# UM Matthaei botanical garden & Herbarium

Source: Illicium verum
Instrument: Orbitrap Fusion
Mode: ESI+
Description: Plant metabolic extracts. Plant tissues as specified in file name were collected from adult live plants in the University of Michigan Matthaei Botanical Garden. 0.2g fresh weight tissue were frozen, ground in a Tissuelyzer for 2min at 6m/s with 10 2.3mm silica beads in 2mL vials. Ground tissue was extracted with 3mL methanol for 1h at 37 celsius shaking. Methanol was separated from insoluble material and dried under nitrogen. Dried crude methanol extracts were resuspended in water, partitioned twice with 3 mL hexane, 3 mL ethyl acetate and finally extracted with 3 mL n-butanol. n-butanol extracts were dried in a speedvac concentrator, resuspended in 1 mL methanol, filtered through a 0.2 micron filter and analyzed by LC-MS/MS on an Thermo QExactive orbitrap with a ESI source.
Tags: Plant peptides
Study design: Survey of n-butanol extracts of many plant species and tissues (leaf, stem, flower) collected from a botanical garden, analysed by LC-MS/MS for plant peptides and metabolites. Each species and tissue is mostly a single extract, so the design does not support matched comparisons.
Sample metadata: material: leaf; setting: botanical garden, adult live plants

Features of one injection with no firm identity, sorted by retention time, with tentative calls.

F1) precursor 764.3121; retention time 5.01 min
- mz=131.0493; h=3
- mz=137.0598; h=16
- mz=151.0390; h=46; ann=C8H7O3+
- mz=163.0750; h=4; ann=C10H11O2+
- mz=165.0542; h=4
- mz=167.0703; h=7; ann=C9H11O3+
- mz=175.0754; h=5; ann=C11H11O2+
- mz=179.0695; h=5; ann=C10H11O3+
- mz=181.0495; h=12; ann=C9H9O4+
- mz=191.0702; h=100; ann=C11H11O3+
- mz=203.0698; h=4; ann=C12H11O3+
- mz=205.0861; h=4
- mz=209.0818; h=5; ann=C11H13O4+
- mz=223.0959; h=3
- mz=233.0801; h=5; ann=C13H13O4+
- mz=235.0963; h=3
- mz=263.0913; h=21; ann=C14H15O5+
- mz=327.1229; h=4; ann=C19H19O5+
- mz=355.1176; h=14; ann=C20H19O6+
- mz=369.1333; h=6; ann=C21H21O6+
- mz=387.1436; h=48; ann=C21H23O7+
- mz=517.1862; h=3
Interpretation: [M+NH4]+ of C37H46O16; a weak lead is COc1cc(C2OC(c3cc(OC)c(OC(CO)C(O)c4ccc(OC5OC(CO)C(O)C(O)C5O)c(OC)c4)c(OC)c3)C3COCC23)ccc1O or something close to it. Likely class: Lignan glycosides. (p = 0.52)

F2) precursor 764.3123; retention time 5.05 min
- mz=137.0598; h=16
- mz=151.0390; h=45; ann=C8H7O3+
- mz=163.0752; h=4; ann=C10H11O2+
- mz=165.0548; h=3
- mz=167.0702; h=7; ann=C9H11O3+
- mz=175.0751; h=4; ann=C11H11O2+
- mz=179.0702; h=6; ann=C10H11O3+
- mz=181.0493; h=12; ann=C9H9O4+
- mz=191.0702; h=100; ann=C11H11O3+
- mz=203.0697; h=5; ann=C12H11O3+
- mz=205.0861; h=5; ann=C12H13O3+
- mz=209.0805; h=5; ann=C11H13O4+
- mz=219.1024; h=2
- mz=223.0962; h=3
- mz=233.0813; h=4; ann=C13H13O4+
- mz=235.0966; h=4; ann=C13H15O4+
- mz=263.0915; h=20; ann=C14H15O5+
- mz=327.1230; h=5; ann=C19H19O5+
- mz=355.1173; h=14; ann=C20H19O6+
- mz=369.1326; h=6; ann=C21H21O6+
- mz=387.1435; h=50; ann=C21H23O7+
- mz=517.1866; h=3
Interpretation: [M+NH4]+ of C37H46O16; a weak lead is COc1cc(C2OC(c3cc(OC)c(OC(CO)C(O)c4ccc(OC5OC(CO)C(O)C(O)C5O)c(OC)c4)c(OC)c3)C3COCC23)ccc1O or something close to it. Likely class: Lignan glycosides. (p = 0.52)

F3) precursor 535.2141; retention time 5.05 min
- mz=57.0342; h=6; ann=C3H5O+
- mz=69.0343; h=7; ann=C4H5O+
- mz=71.0498; h=48; ann=C4H7O+
- mz=81.0341; h=10; ann=C5H5O+
- mz=83.0498; h=7; ann=C5H7O+
- mz=85.0289; h=100; ann=C4H5O2+
- mz=97.0289; h=7; ann=C5H5O2+
- mz=99.0443; h=5; ann=C5H7O2+
- mz=103.0392; h=23; ann=C4H7O3+
- mz=109.0288; h=28; ann=C6H5O2+
- mz=111.0444; h=10; ann=C6H7O2+
- mz=127.0390; h=45; ann=C6H7O3+
- mz=129.0547; h=67; ann=C6H9O3+
- mz=145.0492; h=14; ann=C6H9O4+
- mz=147.0651; h=21; ann=C6H11O4+
- mz=164.0917; h=22
- mz=169.0496; h=17; ann=C8H9O4+
- mz=187.0600; h=71; ann=C8H11O5+
- mz=205.0705; h=45; ann=C8H13O6+
- mz=237.0756; h=23; ann=C12H13O5+
- mz=255.0865; h=10; ann=C12H15O6+
- mz=315.1074; h=10; ann=C14H19O8+
Interpretation: Ion formula probably C27H35O11+. A better scan would help confirm this. (p = 0.86)

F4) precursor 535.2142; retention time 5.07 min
- mz=71.0497; h=44; ann=C4H7O+
- mz=81.0344; h=10; ann=C5H5O+
- mz=85.0289; h=100; ann=C4H5O2+
- mz=103.0394; h=19; ann=C4H7O3+
- mz=109.0286; h=26; ann=C6H5O2+
- mz=111.0445; h=9; ann=C6H7O2+
- mz=127.0390; h=42; ann=C6H7O3+
- mz=129.0547; h=68; ann=C6H9O3+
- mz=137.0602; h=13
- mz=145.0499; h=14; ann=C6H9O4+
- mz=147.0646; h=19; ann=C6H11O4+
- mz=161.0596; h=17; ann=C10H9O2+
- mz=163.0747; h=27; ann=C10H11O2+
- mz=164.0916; h=24
- mz=169.0500; h=14; ann=C8H9O4+
- mz=187.0600; h=65; ann=C8H11O5+
- mz=189.0904; h=17; ann=C12H13O2+
- mz=191.0709; h=7; ann=C11H11O3+
- mz=205.0704; h=45; ann=C8H13O6+
- mz=237.0755; h=17; ann=C12H13O5+
- mz=249.1129; h=10; ann=C14H17O4+
- mz=315.1069; h=8; ann=C14H19O8+
Interpretation: Ion formula probably C27H35O11+. A better scan would help confirm this. (p = 0.88)

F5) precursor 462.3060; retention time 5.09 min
- mz=71.0498; h=10; ann=C4H7O+
- mz=81.0705; h=7; ann=C6H9+
- mz=93.0700; h=4; ann=C7H9+
- mz=95.0859; h=9; ann=C7H11+
- mz=107.0860; h=6; ann=C8H11+
- mz=109.1014; h=6; ann=C8H13+
- mz=121.1014; h=6; ann=C9H13+
- mz=125.0962; h=19; ann=C8H13O+
- mz=127.1116; h=6; ann=C8H15O+
- mz=133.1012; h=33; ann=C10H13+
- mz=143.1066; h=46; ann=C8H15O2+
- mz=145.1013; h=6; ann=C11H13+
- mz=147.1168; h=9; ann=C11H15+
- mz=149.1324; h=18; ann=C11H17+
- mz=151.1120; h=4
- mz=159.1171; h=7; ann=C12H15+
- mz=161.1324; h=4; ann=C12H17+
- mz=167.1430; h=100; ann=C11H19O+
- mz=169.1223; h=6; ann=C10H17O2+
- mz=201.1635; h=12; ann=C15H21+
- mz=219.1742; h=76; ann=C15H23O+
- mz=237.1848; h=20; ann=C15H25O2+
Interpretation: Likely formula C23H40O8 ([M+NH4]+, ion C23H44NO8+). (p = 0.81)

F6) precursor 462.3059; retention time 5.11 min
- mz=71.0498; h=12; ann=C4H7O+
- mz=81.0702; h=7; ann=C6H9+
- mz=93.0703; h=6; ann=C7H9+
- mz=95.0860; h=6; ann=C7H11+
- mz=107.0858; h=6; ann=C8H11+
- mz=109.1015; h=5; ann=C8H13+
- mz=121.1013; h=5; ann=C9H13+
- mz=125.0961; h=17; ann=C8H13O+
- mz=127.1120; h=5; ann=C8H15O+
- mz=133.1012; h=32; ann=C10H13+
- mz=143.1066; h=43; ann=C8H15O2+
- mz=145.1012; h=8; ann=C11H13+
- mz=147.1167; h=8; ann=C11H15+
- mz=149.1324; h=19; ann=C11H17+
- mz=151.1116; h=5; ann=C10H15O+
- mz=159.1165; h=7; ann=C12H15+
- mz=161.1327; h=5; ann=C12H17+
- mz=167.1430; h=100; ann=C11H19O+
- mz=169.1223; h=6; ann=C10H17O2+
- mz=201.1637; h=12; ann=C15H21+
- mz=219.1743; h=68; ann=C15H23O+
- mz=237.1850; h=23; ann=C15H25O2+
Interpretation: Likely formula C23H40O8 ([M+NH4]+, ion C23H44NO8+). (p = 0.81)

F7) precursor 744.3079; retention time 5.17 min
- mz=85.0288; h=6; ann=C4H5O2+
- mz=137.0598; h=15
- mz=145.0497; h=8; ann=C6H9O4+
- mz=151.0753; h=19; ann=C9H11O2+
- mz=163.0756; h=38; ann=C10H11O2+
- mz=171.0807; h=14; ann=C12H11O+
- mz=175.0755; h=15; ann=C11H11O2+
- mz=177.0904; h=5; ann=C11H13O2+
- mz=189.0913; h=19; ann=C12H13O2+
- mz=193.8825; h=5
- mz=203.1066; h=12; ann=C13H15O2+
- mz=249.1125; h=12; ann=C14H17O4+
- mz=253.1237; h=5; ann=C17H17O2+
- mz=263.1268; h=41; ann=C15H19O4+
- mz=281.1168; h=6; ann=C18H17O3+
- mz=285.1129; h=8; ann=C17H17O4+
- mz=313.1418; h=35; ann=C19H21O4+
- mz=359.1505; h=6; ann=C20H23O6+
- mz=373.1642; h=100; ann=C21H25O6+
- mz=445.3642; h=4
- mz=648.3539; h=4
- mz=686.9503; h=5
Interpretation: Ion formula probably C34H50NO17+. (p = 0.51)

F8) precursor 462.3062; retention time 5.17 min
- mz=71.0497; h=10; ann=C4H7O+
- mz=81.0706; h=5; ann=C6H9+
- mz=95.0860; h=9; ann=C7H11+
- mz=105.0702; h=4
- mz=107.0860; h=6; ann=C8H11+
- mz=109.1015; h=7; ann=C8H13+
- mz=121.1013; h=5; ann=C9H13+
- mz=125.0962; h=18; ann=C8H13O+
- mz=127.1120; h=8; ann=C8H15O+
- mz=133.1012; h=35; ann=C10H13+
- mz=143.1066; h=46; ann=C8H15O2+
- mz=145.1013; h=6; ann=C11H13+
- mz=147.1166; h=9; ann=C11H15+
- mz=149.1327; h=19; ann=C11H17+
- mz=151.1122; h=4; ann=C10H15O+
- mz=159.1174; h=7; ann=C12H15+
- mz=161.1324; h=4; ann=C12H17+
- mz=167.1430; h=100; ann=C11H19O+
- mz=169.1224; h=7; ann=C10H17O2+
- mz=201.1641; h=11; ann=C15H21+
- mz=219.1743; h=80; ann=C15H23O+
- mz=237.1848; h=20; ann=C15H25O2+
Interpretation: Likely formula C23H40O8 ([M+NH4]+, ion C23H44NO8+). (p = 0.81)
